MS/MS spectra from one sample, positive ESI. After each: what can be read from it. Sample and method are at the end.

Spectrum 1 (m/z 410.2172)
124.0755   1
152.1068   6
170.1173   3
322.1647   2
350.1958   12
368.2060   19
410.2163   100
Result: Ion C21H32NO7+, likely [M+H]+ of C21H31NO7; structure open. Confidence 0.81. It comes off at 4.9 min.
Fragment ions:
- m/z 410.2163 C21H32NO7+ precursor
- m/z 368.2060 C19H30NO6+ (C2H2O lost)
- m/z 350.1958 C19H28NO5+ (C2H4O2 lost)
- m/z 322.1647 C17H24NO5+ (C4H8O2 lost)
- m/z 170.1173 C9H16NO2+
- m/z 152.1068 C9H14NO+
- m/z 124.0755 C7H10NO+
Chance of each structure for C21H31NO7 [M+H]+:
- CC=C1CC(C)C(C)(OC(C)=O)C(=O)OCC2CCN(C)CCC(OC1=O)C2=O (in silico) 13%
- something else 87%

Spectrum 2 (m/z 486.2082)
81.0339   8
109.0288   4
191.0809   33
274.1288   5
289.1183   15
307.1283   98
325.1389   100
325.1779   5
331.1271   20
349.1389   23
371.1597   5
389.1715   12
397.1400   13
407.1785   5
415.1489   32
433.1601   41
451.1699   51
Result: Ion C21H32N3O10+, likely [M+NH4]+ of C21H28N2O10; structure open. Confidence 0.72. It comes off at 4.5 min.
Fragment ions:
- m/z 451.1699 C21H27N2O9+ (H2O + NH3 lost)
- m/z 433.1601 C21H25N2O8+ (2 H2O + NH3 lost)
- m/z 415.1489 C21H23N2O7+ (H9NO3 lost)
- m/z 397.1400 C21H21N2O6+ (H11NO4 lost)
- m/z 389.1715 C20H25N2O6+ (CH7NO4 lost)
- m/z 371.1597 C20H23N2O5+ (CH9NO5 lost)
- m/z 349.1389 C17H21N2O6+ (C4H11NO4 lost)
- m/z 331.1271 C14H21NO8+•
- m/z 325.1389 C15H21N2O6+ (C6H11NO4 lost)
- m/z 307.1283 C15H19N2O5+ (C6H13NO5 lost)
- m/z 289.1183 C15H17N2O4+ (C6H15NO6 lost)
- m/z 274.1288 C12H20NO6+
- m/z 191.0809 C10H11N2O2+
- m/z 109.0288 C6H5O2+
- m/z 81.0339 C5H5O+

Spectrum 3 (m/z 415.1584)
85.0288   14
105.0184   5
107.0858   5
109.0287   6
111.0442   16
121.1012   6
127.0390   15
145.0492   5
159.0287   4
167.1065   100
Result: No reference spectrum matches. Tentative formulas, best first: C19H27O10+ (100% of fragment height). By mass alone: 121.1012 C9H13+, 111.0442 C6H7O2+, 109.0287 C6H5O2+, 107.0858 C8H11+, 105.0184 C3H5O4+, 85.0288 C4H5O2+. It comes off at 4.8 min.

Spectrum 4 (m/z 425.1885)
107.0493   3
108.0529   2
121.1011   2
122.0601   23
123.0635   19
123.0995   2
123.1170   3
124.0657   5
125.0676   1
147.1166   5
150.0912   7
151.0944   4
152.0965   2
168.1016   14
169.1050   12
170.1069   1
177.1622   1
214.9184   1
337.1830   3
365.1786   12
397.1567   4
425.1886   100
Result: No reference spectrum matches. No confident formula. Precursor loses C2H4 to 397.1567. By mass alone: 147.1166 C11H15+, 123.1170 C9H15+, 121.1011 C9H13+, 107.0493 C7H7O+. It comes off at 4.5 min.

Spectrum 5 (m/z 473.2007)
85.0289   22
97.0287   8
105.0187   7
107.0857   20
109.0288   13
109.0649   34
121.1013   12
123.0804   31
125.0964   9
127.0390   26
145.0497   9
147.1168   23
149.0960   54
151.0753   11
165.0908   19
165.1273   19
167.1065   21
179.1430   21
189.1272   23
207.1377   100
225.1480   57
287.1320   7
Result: Ion C22H33O11+, likely [M+H]+ of C22H32O11; structure open. Confidence 0.75. It comes off at 4.8 min.
Fragment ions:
- m/z 225.1480 C13H21O3+
- m/z 207.1377 C13H19O2+
- m/z 189.1272 C13H17O+
- m/z 179.1430 C12H19O+
- m/z 167.1065 C10H15O2+
- m/z 165.1273 C11H17O+
- m/z 165.0908 C10H13O2+
- m/z 151.0753 C9H11O2+
- m/z 149.0960 C10H13O+
- m/z 147.1168 C11H15+
- m/z 145.0497 C6H9O4+
- m/z 127.0390 C6H7O3+
- m/z 125.0964 C8H13O+
- m/z 123.0804 C8H11O+
- m/z 121.1013 C9H13+
- m/z 109.0649 C7H9O+
- m/z 109.0288 C6H5O2+
- m/z 107.0857 C8H11+
- m/z 105.0187 C3H5O4+
- m/z 97.0287 C5H5O2+
- m/z 85.0289 C4H5O2+

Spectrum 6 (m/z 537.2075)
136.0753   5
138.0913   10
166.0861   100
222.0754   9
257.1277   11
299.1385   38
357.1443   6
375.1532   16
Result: Ion formula probably C25H33N2O11+. Confidence 0.51. It comes off at 4.7 min.
Fragment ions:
- m/z 375.1532 C16H25NO9+•
- m/z 357.1443 C19H21N2O5+ (C6H12O6 lost)
- m/z 299.1385 C17H19N2O3+
- m/z 257.1277 C15H17N2O2+
- m/z 222.0754 C11H12NO4+
- m/z 166.0861 C9H12NO2+
- m/z 138.0913 C8H12NO+
- m/z 136.0753 C8H10NO+

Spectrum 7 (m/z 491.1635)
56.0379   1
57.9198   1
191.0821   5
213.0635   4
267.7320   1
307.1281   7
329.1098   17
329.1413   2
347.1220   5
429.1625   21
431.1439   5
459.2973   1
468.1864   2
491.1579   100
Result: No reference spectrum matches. Tentative formulas, best first: C27H27N2O5S+ (78% of fragment height). Precursor loses C2H4O2 to 431.1439, C6H10O5 to 329.1098. It comes off at 4.2 min.

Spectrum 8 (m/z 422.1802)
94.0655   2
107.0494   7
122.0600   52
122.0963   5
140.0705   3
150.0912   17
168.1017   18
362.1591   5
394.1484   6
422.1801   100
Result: Ion C21H28NO8+, likely [M+H]+ of C21H27NO8; structure open. Class: Carboxylic acids and derivatives. Confidence 0.83. It comes off at 4.4 min.
Fragment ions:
- m/z 422.1801 C21H28NO8+ precursor
- m/z 394.1484 C19H24NO8+ (C2H4 lost)
- m/z 362.1591 C19H24NO6+ (C2H4O2 lost)
- m/z 168.1017 C9H14NO2+
- m/z 150.0912 C9H12NO+
- m/z 140.0705 C7H10NO2+
- m/z 122.0963 C8H12N+
- m/z 122.0600 C7H8NO+
- m/z 107.0494 C7H7O+
- m/z 94.0655 C6H8N+

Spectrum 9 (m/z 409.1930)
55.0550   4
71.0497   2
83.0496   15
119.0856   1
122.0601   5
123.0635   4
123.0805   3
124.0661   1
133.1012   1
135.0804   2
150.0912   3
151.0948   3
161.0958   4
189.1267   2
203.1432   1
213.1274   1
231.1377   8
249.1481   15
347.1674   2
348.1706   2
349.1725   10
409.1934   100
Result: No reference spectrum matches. No confident formula. Precursor loses C2H4O2 to 349.1725. By mass alone: 133.1012 C10H13+, 119.0856 C9H11+, 83.0496 C5H7O+, 71.0497 C4H7O+, 55.0550 C4H7+. It comes off at 4.8 min.

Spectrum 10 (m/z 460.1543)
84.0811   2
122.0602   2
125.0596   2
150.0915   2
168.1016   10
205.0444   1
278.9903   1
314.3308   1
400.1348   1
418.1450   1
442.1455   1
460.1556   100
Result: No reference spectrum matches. Tentative formulas, best first: C30H22NO4+ (81% of fragment height). Under C30H22NO4+: main product ions: 442.1455 C30H20NO3+, 418.1450 C28H20NO3+, 400.1348 C28H18NO2+, 125.0596 C7H9O2+, 122.0602 C7H8NO+. Precursor loses C2H2O to 418.1450, C2H4O2 to 400.1348. It comes off at 4.9 min.

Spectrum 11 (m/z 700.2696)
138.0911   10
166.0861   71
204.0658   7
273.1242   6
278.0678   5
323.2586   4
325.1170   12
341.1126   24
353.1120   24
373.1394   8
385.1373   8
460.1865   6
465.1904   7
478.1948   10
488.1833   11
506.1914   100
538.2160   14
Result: Ion formula probably C34H42N3O13+. Confidence 0.73. It comes off at 4.8 min.
Fragment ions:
- m/z 538.2160 C25H34N2O11+•
- m/z 506.1914 C27H28N3O7+ (C7H14O6 lost)
- m/z 488.1833 C27H26N3O6+
- m/z 465.1904 C27H29O7+
- m/z 460.1865 C26H26N3O5+
- m/z 373.1394 C19H21N2O6+
- m/z 353.1120 C19H17N2O5+
- m/z 341.1126 C18H17N2O5+
- m/z 325.1170 C18H17N2O4+
- m/z 323.2586 C20H35O3+
- m/z 273.1242 C15H17N2O3+
- m/z 204.0658 C11H10NO3+
- m/z 166.0861 C9H12NO2+
- m/z 138.0911 C8H12NO+

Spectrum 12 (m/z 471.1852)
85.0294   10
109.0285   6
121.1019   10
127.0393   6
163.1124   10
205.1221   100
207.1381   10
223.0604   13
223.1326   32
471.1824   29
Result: Ion formula probably C22H31O11+. Confidence 0.71. It comes off at 4.5 min.
Fragment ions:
- m/z 471.1824 C22H31O11+ precursor
- m/z 223.1326 C13H19O3+
- m/z 223.0604 C11H11O5+
- m/z 207.1381 C13H19O2+
- m/z 205.1221 C13H17O2+
- m/z 163.1124 C11H15O+
- m/z 127.0393 C6H7O3+
- m/z 121.1019 C9H13+
- m/z 109.0285 C6H5O2+
- m/z 85.0294 C4H5O2+

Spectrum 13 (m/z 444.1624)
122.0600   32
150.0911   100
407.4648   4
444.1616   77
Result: Ion C21H27NNaO8+, likely [M+Na]+ of C21H27NO8; structure open. Class: Carboxylic acids and derivatives. Another ion of the same compound would help confirm this. Confidence 0.78. It comes off at 4.5 min.
Fragment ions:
- m/z 444.1616 C21H27NNaO8+ precursor
- m/z 150.0911 C9H12NO+
- m/z 122.0600 C7H8NO+

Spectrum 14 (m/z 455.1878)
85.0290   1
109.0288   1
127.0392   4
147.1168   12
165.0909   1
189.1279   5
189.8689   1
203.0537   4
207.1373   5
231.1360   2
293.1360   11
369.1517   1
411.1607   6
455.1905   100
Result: Ion C20H32NaO10+, likely [M+Na]+ of C20H32O10; structure open. This scan alone may not settle the call. Confidence 0.88. It comes off at 5.0 min.
Fragment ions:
- m/z 455.1905 C20H32NaO10+ precursor
- m/z 369.1517 C16H26NaO8+ (C4H6O2 lost)
- m/z 293.1360 C14H22NaO5+ (C6H10O5 lost)
- m/z 231.1360 C13H20NaO2+
- m/z 207.1373 C13H19O2+
- m/z 203.0537 C6H12NaO6+
- m/z 189.1279 C13H17O+
- m/z 165.0909 C10H13O2+
- m/z 147.1168 C11H15+
- m/z 127.0392 C6H7O3+
- m/z 109.0288 C6H5O2+
- m/z 85.0290 C4H5O2+

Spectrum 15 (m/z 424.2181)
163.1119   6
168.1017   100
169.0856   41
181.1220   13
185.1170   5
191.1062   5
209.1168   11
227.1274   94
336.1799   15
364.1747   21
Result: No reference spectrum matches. Tentative formulas, best first: C18H34NO10+ (98% of fragment height). If right, neutral C18H30O10, [M+NH4]+. Under C18H34NO10+: fragment formulas: 227.1274 C12H19O4+, 209.1168 C12H17O3+, 191.1062 C12H15O2+, 185.1170 C10H17O3+, 181.1220 C11H17O2+, 169.0856 C9H13O3+, 168.1017 C9H14NO2+, 163.1119 C11H15O+. It comes off at 4.6 min.

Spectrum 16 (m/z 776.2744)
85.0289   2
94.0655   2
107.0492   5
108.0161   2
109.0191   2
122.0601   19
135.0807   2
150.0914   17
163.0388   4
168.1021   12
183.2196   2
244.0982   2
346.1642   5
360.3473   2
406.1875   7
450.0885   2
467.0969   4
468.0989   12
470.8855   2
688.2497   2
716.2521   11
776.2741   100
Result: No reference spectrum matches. No confident formula. Precursor loses C2H4O2 to 716.2521. By mass alone: 135.0807 C9H11O+, 107.0492 C7H7O+, 94.0655 C6H8N+, 85.0289 C4H5O2+. It comes off at 4.2 min.

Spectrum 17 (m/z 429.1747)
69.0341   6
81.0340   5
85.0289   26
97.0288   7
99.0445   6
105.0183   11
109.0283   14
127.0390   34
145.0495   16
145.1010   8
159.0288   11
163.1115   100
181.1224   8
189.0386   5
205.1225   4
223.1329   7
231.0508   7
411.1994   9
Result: Ion C20H29O10+, likely [M+H]+ of C20H28O10; structure open. Confidence 0.90. It comes off at 4.3 min.
Fragment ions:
- m/z 231.0508 C9H11O7+ (C11H18O3 lost)
- m/z 223.1329 C13H19O3+
- m/z 205.1225 C13H17O2+
- m/z 189.0386 C7H9O6+
- m/z 181.1224 C11H17O2+
- m/z 163.1115 C11H15O+
- m/z 159.0288 C6H7O5+
- m/z 145.1010 C11H13+
- m/z 145.0495 C6H9O4+
- m/z 127.0390 C6H7O3+
- m/z 109.0283 C6H5O2+
- m/z 105.0183 C3H5O4+
- m/z 99.0445 C5H7O2+
- m/z 97.0288 C5H5O2+
- m/z 85.0289 C4H5O2+
- m/z 81.0340 C5H5O+
- m/z 69.0341 C4H5O+

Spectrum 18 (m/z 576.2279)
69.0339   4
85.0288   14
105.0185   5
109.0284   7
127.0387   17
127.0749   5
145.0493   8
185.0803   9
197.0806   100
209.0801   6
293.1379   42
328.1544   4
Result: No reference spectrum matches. Tentative formulas, best first: C25H38NO14+ (89% of fragment height); C29H38NO9S+ (93% of fragment height). If right, neutral C25H34O14, [M+NH4]+. Under C25H38NO14+: assigned ions: 293.1379 C16H21O5+, 209.0801 C11H13O4+, 197.0806 C10H13O4+, 185.0803 C9H13O4+, 145.0493 C6H9O4+, 127.0749 C7H11O2+, 127.0387 C6H7O3+, 109.0284 C6H5O2+, 105.0185 C3H5O4+, 85.0288 C4H5O2+, 69.0339 C4H5O+. It comes off at 5.0 min.

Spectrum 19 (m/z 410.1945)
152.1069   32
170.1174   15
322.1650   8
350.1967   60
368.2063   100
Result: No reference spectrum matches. Tentative formulas, best first: C19H33KNO6+ (91% of fragment height). It comes off at 4.9 min.

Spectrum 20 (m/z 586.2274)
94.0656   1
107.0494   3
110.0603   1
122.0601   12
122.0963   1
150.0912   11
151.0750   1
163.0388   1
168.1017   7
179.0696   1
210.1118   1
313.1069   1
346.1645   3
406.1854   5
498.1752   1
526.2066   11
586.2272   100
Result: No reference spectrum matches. Tentative formulas, best first: C30H36NO11+ (100% of fragment height); C23H41NO14P+ (100% of fragment height). Under C30H36NO11+: assigned ions: 526.2066 C28H32NO9+, 498.1752 C26H28NO9+, 406.1854 C21H28NO7+, 346.1645 C19H24NO5+, 313.1069 C18H17O5+, 210.1118 C11H16NO3+, 179.0696 C10H11O3+, 168.1017 C9H14NO2+, 163.0388 C9H7O3+, 151.0750 C9H11O2+, 150.0912 C9H12NO+, 122.0963 C8H12N+, 122.0601 C7H8NO+, 110.0603 C6H8NO+, 107.0494 C7H7O+, 94.0656 C6H8N+. Precursor loses C2H4O2 to 526.2066. It comes off at 4.7 min.

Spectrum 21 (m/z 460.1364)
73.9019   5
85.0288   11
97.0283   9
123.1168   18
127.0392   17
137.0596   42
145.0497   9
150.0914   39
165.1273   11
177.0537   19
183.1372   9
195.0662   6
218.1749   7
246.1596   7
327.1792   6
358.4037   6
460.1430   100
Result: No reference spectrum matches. No confident formula. By mass alone: 150.0914 C9H12NO+, 127.0392 C6H7O3+, 123.1168 C9H15+, 85.0288 C4H5O2+. It comes off at 4.5 min.

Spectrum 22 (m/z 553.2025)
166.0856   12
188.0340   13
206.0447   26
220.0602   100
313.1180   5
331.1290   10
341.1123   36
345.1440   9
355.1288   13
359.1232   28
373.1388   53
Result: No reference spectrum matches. Tentative formulas, best first: C25H33N2O12+ (91% of fragment height). Precursor loses C6H12O6 to 373.1388. It comes off at 4.5 min.

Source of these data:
Species: Senecio
MS platform: Orbitrap Fusion
Material: leaf
Setting: botanical garden, adult live plants
Title: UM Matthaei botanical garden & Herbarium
